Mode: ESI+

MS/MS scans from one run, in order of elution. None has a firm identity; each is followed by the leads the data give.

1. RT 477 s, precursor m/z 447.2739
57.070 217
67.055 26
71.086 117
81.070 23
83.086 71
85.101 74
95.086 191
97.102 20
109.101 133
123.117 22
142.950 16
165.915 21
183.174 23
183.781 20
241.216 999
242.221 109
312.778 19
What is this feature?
Best ion formula, uncertain: C26H39O6+.
Peak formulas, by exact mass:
- 241.216 = C15H29O2+
- 109.101 = C8H13+
- 95.086 = C7H11+
- 85.101 = C6H13+
- 83.086 = C6H11+
- 71.086 = C5H11+
- 57.070 = C4H9+

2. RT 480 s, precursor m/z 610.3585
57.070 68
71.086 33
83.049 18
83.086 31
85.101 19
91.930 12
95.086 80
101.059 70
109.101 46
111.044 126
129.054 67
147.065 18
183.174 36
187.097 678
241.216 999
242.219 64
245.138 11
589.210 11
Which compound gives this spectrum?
Best ion formula, uncertain: C32H52NO10+.
Peak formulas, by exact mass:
- 241.216 = C15H29O2+
- 187.097 = C9H15O4+
- 129.054 = C6H9O3+
- 111.044 = C6H7O2+
- 109.101 = C8H13+
- 101.059 = C5H9O2+
- 95.086 = C7H11+
- 57.070 = C4H9+

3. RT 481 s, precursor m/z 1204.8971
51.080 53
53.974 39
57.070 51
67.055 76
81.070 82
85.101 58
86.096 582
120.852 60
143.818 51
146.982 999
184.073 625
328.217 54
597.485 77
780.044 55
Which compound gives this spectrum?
By mass alone: 86.096 C5H12N+, 85.101 C6H13+, 81.070 C6H9+, 67.055 C5H7+, 57.070 C4H9+. No confident formula. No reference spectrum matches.

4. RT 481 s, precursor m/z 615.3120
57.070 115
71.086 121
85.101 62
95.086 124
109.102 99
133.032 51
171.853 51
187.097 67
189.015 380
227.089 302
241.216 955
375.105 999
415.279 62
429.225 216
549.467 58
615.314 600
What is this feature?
By mass alone: 109.102 C8H13+, 95.086 C7H11+, 85.101 C6H13+, 71.086 C5H11+, 57.070 C4H9+. No confident formula. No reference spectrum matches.

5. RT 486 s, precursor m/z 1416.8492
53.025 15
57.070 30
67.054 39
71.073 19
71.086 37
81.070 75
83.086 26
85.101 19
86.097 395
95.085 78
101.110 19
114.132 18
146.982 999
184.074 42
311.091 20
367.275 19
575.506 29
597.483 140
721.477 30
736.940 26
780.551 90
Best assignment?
By mass alone: 95.085 C7H11+, 86.097 C5H12N+, 81.070 C6H9+. No confident formula. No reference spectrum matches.

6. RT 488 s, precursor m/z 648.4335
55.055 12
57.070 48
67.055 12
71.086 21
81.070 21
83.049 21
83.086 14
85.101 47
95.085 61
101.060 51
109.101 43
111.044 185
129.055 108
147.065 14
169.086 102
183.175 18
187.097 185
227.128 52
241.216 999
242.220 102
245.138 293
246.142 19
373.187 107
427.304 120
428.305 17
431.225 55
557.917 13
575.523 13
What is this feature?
By mass alone: 129.055 C6H9O3+, 111.044 C6H7O2+, 101.060 C5H9O2+, 95.085 C7H11+. Tentative formulas, best first: C33H62NO11+, score 0.20. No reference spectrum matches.

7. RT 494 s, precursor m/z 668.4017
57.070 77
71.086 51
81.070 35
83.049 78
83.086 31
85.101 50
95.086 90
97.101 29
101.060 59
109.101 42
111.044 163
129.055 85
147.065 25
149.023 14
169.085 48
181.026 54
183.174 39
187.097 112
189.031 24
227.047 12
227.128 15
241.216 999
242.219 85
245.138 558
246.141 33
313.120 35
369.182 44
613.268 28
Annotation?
By mass alone: 129.055 C6H9O3+, 111.044 C6H7O2+, 101.060 C5H9O2+, 95.086 C7H11+, 83.049 C5H7O+, 71.086 C5H11+, 57.070 C4H9+. No confident formula. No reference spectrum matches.

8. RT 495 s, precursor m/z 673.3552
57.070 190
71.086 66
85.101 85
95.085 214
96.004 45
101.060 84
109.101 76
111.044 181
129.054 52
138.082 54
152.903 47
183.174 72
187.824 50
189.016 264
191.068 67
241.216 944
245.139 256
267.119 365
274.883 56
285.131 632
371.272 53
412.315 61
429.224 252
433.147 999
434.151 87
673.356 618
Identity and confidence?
By mass alone: 111.044 C6H7O2+, 109.101 C8H13+, 101.060 C5H9O2+, 95.085 C7H11+, 85.101 C6H13+, 71.086 C5H11+, 57.070 C4H9+. No confident formula. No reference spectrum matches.

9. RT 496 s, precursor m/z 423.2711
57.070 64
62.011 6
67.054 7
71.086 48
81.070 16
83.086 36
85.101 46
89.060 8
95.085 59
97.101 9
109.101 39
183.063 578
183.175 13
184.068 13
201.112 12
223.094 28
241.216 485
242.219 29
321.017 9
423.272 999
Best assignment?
By mass alone: 109.101 C8H13+, 95.085 C7H11+, 85.101 C6H13+, 83.086 C6H11+, 71.086 C5H11+, 57.070 C4H9+. Tentative formulas, best first: C22H38F3O4+, score 0.22. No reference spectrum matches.

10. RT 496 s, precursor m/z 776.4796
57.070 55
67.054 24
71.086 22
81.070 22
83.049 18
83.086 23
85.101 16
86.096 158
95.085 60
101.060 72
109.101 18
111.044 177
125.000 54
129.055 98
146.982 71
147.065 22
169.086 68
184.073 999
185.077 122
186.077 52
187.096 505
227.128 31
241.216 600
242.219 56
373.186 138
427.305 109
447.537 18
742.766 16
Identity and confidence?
By mass alone: 129.055 C6H9O3+, 111.044 C6H7O2+, 101.060 C5H9O2+, 95.085 C7H11+, 86.096 C5H12N+, 57.070 C4H9+. No confident formula. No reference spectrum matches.

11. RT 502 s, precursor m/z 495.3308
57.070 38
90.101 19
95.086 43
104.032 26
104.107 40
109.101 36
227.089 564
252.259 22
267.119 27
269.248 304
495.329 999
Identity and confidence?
By mass alone: 109.101 C8H13+, 104.107 C5H14NO+, 95.086 C7H11+, 57.070 C4H9+. No confident formula. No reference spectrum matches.

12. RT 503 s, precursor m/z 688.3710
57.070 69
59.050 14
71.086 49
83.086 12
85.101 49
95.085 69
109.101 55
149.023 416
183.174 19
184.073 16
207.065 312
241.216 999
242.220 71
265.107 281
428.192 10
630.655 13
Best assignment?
By mass alone: 109.101 C8H13+, 95.085 C7H11+, 57.070 C4H9+. Tentative formulas, best first: C37H54NO11+, score 0.13. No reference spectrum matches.

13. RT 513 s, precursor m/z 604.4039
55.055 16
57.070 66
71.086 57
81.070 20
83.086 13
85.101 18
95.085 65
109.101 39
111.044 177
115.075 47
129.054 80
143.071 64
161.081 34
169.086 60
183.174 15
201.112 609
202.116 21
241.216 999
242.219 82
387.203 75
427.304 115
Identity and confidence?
By mass alone: 169.086 C9H13O3+, 143.071 C7H11O3+, 129.054 C6H9O3+, 111.044 C6H7O2+, 95.085 C7H11+, 71.086 C5H11+, 57.070 C4H9+. Tentative formulas, best first: C31H58NO10+, score 0.23. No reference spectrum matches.

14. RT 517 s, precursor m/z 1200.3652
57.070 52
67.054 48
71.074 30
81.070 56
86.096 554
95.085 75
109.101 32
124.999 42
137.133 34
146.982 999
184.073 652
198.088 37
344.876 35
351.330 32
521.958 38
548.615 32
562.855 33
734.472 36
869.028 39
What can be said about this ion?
By mass alone: 95.085 C7H11+, 86.096 C5H12N+, 81.070 C6H9+, 57.070 C4H9+. No confident formula. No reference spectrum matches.

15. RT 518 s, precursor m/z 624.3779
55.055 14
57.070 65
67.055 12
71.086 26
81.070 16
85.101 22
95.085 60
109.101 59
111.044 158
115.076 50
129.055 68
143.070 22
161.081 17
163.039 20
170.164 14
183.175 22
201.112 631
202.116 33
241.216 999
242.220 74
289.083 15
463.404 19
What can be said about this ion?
By mass alone: 129.055 C6H9O3+, 111.044 C6H7O2+, 109.101 C8H13+, 95.085 C7H11+, 57.070 C4H9+. No confident formula. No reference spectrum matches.

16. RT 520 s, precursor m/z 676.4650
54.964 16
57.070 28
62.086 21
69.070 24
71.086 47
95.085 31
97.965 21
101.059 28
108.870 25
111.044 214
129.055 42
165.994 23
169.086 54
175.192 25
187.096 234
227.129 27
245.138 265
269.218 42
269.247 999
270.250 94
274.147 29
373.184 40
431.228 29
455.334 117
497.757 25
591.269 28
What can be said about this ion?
By mass alone: 169.086 C9H13O3+, 111.044 C6H7O2+. No confident formula. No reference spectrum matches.

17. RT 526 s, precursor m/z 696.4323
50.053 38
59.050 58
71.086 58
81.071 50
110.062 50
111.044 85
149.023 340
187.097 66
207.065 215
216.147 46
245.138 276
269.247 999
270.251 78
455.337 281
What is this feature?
Tentative formulas, best first: C37H62NO11+, score 0.74. Top candidate: [M+NH4]+ of C37H58O11. Assuming C37H62NO11+: fragments: 455.337 C26H47O6+, 269.247 C17H33O2+, 245.138 C12H21O5+, 207.065 C11H11O4+, 187.097 C9H15O4+, 149.023 C8H5O3+, 111.044 C6H7O2+, 81.071 C6H9+, 71.086 C5H11+, 59.050 C3H7O+. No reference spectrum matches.

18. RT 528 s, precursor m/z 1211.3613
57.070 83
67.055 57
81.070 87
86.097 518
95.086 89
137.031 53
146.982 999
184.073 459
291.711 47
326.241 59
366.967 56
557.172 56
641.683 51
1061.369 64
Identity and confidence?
By mass alone: 95.086 C7H11+, 86.097 C5H12N+, 81.070 C6H9+, 67.055 C5H7+, 57.070 C4H9+. No confident formula. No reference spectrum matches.

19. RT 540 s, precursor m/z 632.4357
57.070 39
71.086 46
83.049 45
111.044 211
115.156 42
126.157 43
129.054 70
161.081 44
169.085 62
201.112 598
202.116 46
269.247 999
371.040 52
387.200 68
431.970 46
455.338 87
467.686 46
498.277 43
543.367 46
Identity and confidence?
Best ion formula, uncertain: C33H62NO10+. This spectrum alone may not be enough to confirm it.
Ranked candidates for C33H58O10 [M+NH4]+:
- CCCCCCCCCCCCCCCC(=O)OCC(COC(=O)CCCCC(=O)OC)OC(=O)CCCCC(=O)OC: 0.07
- C=C(CCCCCCCCCCCCCC)OOCC(COC(=O)CCCCC(=O)OC)OC(=O)CCCCC(=O)OC: 0.04
- none of these: 0.89
Peak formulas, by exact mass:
- 543.367 = C33H51O6+ loss of H11NO4
- 455.338 = C26H47O6+
- 269.247 = C17H33O2+
- 201.112 = C10H17O4+
- 169.085 = C9H13O3+
- 161.081 = C7H13O4+
- 129.054 = C6H9O3+
- 111.044 = C6H7O2+
- 83.049 = C5H7O+
- 71.086 = C5H11+

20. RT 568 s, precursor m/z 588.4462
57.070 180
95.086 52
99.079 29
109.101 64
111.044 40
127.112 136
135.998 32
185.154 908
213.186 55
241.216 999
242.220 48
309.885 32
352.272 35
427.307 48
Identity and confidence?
By mass alone: 127.112 C8H15O+, 109.101 C8H13+, 95.086 C7H11+, 57.070 C4H9+. No confident formula. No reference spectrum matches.
